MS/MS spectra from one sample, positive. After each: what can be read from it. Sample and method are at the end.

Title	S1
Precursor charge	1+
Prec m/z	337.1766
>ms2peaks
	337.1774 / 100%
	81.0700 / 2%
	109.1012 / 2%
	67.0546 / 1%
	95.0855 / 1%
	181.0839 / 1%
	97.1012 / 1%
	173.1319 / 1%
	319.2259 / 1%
[M+H]+ of C18H20N6O; best candidate, uncertain: CN1C(=O)N(C)C2(c3ccccc3)NNC(N)=NC12c1ccccc1. This scan alone may not settle the call. Elutes at 364 s.
Fragment ions: 337.1774: precursor | 181.0839: C6H9N6O+ (C12H12 lost) | 173.1319: C13H17+ (C5H4N6O lost) | 109.1012: C8H13+ | 97.1012: C7H13+ | 95.0855: C7H11+ | 81.0700: C6H9+ | 67.0546: C5H7+
Ranked candidates for C18H20N6O [M+H]+: CN1C(=O)N(C)C2(c3ccccc3)NNC(N)=NC12c1ccccc1 (0.61) | none of these (0.39)

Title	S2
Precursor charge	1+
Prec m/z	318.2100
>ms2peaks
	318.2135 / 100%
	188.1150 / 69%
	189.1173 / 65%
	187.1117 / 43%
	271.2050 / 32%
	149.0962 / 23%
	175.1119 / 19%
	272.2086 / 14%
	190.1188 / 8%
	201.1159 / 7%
No confident match or formula. Elutes at 364 s.

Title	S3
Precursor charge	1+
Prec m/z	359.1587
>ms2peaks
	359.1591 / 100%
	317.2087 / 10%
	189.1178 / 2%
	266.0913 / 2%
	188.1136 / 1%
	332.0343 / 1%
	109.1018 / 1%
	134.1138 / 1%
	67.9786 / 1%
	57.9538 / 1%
Best ion formula, uncertain: C18H20N6NaO+. Another ion of the same compound would help confirm this. Elutes at 366 s.

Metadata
MS platform: Q Exactive
Preparation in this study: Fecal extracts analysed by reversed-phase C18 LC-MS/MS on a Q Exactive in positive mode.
Run type: medium control
Project: ONR Primary - Rat - fecal
